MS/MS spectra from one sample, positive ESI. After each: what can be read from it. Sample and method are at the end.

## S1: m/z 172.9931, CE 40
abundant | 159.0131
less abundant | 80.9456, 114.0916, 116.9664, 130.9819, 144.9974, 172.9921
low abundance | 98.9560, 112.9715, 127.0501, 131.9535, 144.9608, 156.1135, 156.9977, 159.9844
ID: Reads as inorganic or metal-containing ion. Confidence 0.80. The spectrum may be mixed. Retention time: 2.0 min.

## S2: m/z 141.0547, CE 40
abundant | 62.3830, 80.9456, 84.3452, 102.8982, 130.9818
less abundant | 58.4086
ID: Best ion formula, uncertain: C7H9O3+. Much of the strong signal is not assigned to this ion. The spectrum may be mixed. Retention time: 2.2 min.

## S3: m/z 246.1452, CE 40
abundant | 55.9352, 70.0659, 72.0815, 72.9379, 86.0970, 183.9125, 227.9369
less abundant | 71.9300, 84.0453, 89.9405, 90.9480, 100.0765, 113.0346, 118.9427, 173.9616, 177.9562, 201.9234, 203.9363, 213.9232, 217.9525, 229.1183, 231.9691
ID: Best ion formula, uncertain: C10H20N3O4+. A better scan would help confirm this. Much of the strong signal is not assigned to this ion. The spectrum may be mixed. Retention time: 2.3 min.

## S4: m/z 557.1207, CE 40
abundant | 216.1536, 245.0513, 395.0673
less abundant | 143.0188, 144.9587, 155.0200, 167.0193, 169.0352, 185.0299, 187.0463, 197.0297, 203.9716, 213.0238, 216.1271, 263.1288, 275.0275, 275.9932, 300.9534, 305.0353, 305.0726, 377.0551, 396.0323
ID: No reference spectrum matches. Ranked ion formulas (unconfirmed): C18H29N4O12S2+ (100% of fragment height). Losses from the precursor: C6H10O5 to 395.0673. Retention time: 2.2 min.

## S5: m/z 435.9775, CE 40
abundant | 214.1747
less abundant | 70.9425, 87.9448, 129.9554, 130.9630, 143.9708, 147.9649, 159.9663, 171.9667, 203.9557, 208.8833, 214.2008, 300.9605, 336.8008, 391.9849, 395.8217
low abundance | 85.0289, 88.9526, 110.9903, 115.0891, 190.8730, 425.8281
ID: Reads as inorganic or metal-containing ion. Confidence 0.65. Retention time: 2.2 min.

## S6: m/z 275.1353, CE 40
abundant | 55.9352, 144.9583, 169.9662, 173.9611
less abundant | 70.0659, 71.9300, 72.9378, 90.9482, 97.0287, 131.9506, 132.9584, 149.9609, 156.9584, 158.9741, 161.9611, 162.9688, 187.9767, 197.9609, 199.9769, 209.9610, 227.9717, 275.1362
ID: Best ion formula, uncertain: C8H24N2O6P+. This ion alone may not settle the call. Much of the strong signal is not assigned to this ion. The spectrum may be mixed. Retention time: 2.1 min.

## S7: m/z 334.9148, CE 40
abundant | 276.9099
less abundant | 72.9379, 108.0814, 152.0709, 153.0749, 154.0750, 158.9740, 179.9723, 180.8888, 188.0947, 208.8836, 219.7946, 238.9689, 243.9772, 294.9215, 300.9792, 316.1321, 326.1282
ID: Reads as inorganic or metal-containing ion. Confidence 0.65. Retention time: 2.3 min.

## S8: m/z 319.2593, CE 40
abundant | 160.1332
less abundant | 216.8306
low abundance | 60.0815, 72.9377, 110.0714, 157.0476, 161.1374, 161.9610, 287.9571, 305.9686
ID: Best ion formula, uncertain: C16H35N2O4+. Confidence 0.77. The spectrum may be mixed. Retention time: 2.2 min.
Annotated peaks: 160.1332: C8H18NO2+ (C8H17NO2 lost); 60.0815: C3H10N+

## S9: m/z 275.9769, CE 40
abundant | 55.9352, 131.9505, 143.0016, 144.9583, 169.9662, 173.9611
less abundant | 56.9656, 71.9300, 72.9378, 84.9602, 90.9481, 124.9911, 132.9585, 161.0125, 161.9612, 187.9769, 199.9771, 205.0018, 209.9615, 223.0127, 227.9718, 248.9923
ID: Reads as inorganic or metal-containing ion. Confidence 0.65. The spectrum may be mixed. Retention time: 2.2 min.

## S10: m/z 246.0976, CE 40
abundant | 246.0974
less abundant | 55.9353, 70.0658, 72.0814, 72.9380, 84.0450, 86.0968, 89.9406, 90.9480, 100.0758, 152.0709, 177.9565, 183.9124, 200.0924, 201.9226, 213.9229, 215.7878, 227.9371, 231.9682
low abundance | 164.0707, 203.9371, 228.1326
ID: Best ion formula, uncertain: C10H16NO6+. The call may need more than this one scan. The spectrum may be mixed. Retention time: 2.1 min.

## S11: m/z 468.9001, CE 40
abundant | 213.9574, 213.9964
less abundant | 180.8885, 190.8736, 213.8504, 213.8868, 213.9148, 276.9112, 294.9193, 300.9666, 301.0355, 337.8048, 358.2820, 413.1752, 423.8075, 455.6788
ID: Reads as inorganic or metal-containing ion. Confidence 0.65. Retention time: 2.2 min.

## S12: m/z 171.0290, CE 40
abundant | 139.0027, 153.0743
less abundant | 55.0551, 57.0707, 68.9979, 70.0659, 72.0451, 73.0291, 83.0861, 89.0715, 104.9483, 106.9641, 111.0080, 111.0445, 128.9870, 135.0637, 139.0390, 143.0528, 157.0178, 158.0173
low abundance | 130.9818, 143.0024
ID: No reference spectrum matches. No formula scored well. Losses from the precursor: CH4O to 139.0027, C2H4O2 to 111.0080. Low-mass fragments fit 111.0445 C6H7O2+, 111.0080 C5H3O3+, 73.0291 C3H5O2+. The spectrum may be mixed. Retention time: 2.3 min.

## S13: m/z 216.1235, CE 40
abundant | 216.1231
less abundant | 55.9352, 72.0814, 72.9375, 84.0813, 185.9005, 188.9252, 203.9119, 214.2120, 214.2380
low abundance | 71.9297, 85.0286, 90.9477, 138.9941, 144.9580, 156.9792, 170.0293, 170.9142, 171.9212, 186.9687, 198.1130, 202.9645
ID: Best ion formula, uncertain: C10H18NO4+. The spectrum may be mixed. Retention time: 2.0 min.

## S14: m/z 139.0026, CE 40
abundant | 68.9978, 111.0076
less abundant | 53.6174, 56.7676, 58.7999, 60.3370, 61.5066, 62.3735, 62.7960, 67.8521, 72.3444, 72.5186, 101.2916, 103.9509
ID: The ion is C6H3O4+. Much of the strong signal is not assigned to this ion. Retention time: 2.2 min.

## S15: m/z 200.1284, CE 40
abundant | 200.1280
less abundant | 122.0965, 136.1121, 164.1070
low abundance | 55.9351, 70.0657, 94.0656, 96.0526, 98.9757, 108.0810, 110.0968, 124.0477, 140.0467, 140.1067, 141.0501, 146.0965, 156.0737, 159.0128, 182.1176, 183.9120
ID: Best ion formula, uncertain: C10H18NO3+. The call may need more than this one scan. Confidence 0.84. Retention time: 2.0 min.
Annotated peaks: 200.1280: C10H18NO3+ (precursor); 182.1176: C10H16NO2+ (H2O lost); 164.1070: C10H14NO+ (2 H2O lost); 146.0965: C10H12N+ (3 H2O lost); 140.1067: C8H14NO+ (C2H4O2 lost); 136.1121: C9H14N+ (CH2O2 + H2O lost); 122.0965: C8H12N+ (C2H6O3 lost); 110.0968: C7H12N+ (C3H6O3 lost); 108.0810: C7H10N+ (C3H8O3 lost); 94.0656: C6H8N+ (C4H10O3 lost); 70.0657: C4H8N+ (C6H10O3 lost)

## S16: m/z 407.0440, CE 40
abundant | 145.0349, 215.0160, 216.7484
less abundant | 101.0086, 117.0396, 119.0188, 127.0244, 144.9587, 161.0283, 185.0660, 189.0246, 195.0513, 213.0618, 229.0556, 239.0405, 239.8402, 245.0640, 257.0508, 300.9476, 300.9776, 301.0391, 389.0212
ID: The ion is C12H16NaO14+. This ion alone may not settle the call. The spectrum may be mixed. Retention time: 2.3 min.

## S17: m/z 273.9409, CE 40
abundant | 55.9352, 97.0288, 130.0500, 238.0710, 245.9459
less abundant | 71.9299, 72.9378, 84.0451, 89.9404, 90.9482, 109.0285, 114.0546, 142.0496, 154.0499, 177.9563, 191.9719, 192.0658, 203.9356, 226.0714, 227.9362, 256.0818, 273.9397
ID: Reads as inorganic or metal-containing ion. Confidence 0.80. The spectrum may be mixed. Retention time: 2.2 min.

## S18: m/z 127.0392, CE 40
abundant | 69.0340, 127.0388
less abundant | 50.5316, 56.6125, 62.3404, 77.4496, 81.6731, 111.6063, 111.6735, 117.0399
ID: The ion is C6H7O3+. A better scan would help confirm this. Much of the strong signal is not assigned to this ion. Retention time: 2.2 min.

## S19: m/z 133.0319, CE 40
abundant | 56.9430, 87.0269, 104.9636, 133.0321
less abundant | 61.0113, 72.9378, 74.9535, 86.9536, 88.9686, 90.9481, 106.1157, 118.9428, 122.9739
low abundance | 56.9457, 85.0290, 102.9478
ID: The ion is C5H9O2S+. This ion alone may not settle the call. Much of the strong signal is not assigned to this ion. The spectrum may be mixed. Retention time: 2.1 min.

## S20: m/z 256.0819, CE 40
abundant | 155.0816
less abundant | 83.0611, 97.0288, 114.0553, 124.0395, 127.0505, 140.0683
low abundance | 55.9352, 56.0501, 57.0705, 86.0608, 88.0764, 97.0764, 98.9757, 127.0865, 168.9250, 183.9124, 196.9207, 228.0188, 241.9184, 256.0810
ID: Best ion formula, uncertain: C11H14NO6+. This ion alone may not settle the call. The spectrum may be mixed. Retention time: 2.1 min.

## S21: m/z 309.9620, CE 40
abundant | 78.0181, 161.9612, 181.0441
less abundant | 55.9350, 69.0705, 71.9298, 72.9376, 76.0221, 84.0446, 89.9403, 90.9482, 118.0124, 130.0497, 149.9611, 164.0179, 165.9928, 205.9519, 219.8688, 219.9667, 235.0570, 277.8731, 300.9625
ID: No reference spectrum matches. No formula scored well. Low-mass fragments fit 84.0446 C4H6NO+, 69.0705 C5H9+. The spectrum may be mixed. Retention time: 2.3 min.

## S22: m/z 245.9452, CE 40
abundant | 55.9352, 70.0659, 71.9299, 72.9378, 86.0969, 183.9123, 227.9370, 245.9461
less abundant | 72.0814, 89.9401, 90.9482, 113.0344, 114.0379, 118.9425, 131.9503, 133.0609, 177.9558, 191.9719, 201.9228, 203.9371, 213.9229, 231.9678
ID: Reads as inorganic or metal-containing ion. Confidence 0.80. The spectrum may be mixed. Retention time: 2.3 min.

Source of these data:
Sample origin: Triticum aestivum
MS platform: Thermo Q Exactive HF-X Orbitrap
Strain: Zhoumai 22
Extract: 80% methanol
Method: positive polarity, C18
Material: grain
Run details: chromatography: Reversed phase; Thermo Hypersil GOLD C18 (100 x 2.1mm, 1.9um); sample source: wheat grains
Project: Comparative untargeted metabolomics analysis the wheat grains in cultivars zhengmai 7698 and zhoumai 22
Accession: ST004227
